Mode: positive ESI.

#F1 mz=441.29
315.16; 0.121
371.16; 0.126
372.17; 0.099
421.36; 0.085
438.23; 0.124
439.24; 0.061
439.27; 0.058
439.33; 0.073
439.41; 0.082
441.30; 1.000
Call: Tentative composition C26H42NaO4+. The call may need more than this one scan. It comes off at 1159 s.

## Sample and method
Sample origin: Peltigera hymenina (lichen)
MS platform: maXis
This injection: method: UHPLC C18, Maxis Q-TOF, positive ESI; material: lichen surface scrape; extract: 50:50 acetonitrile/water
Title: Peltigera sp Lichen Average Surface Scrape
Accession: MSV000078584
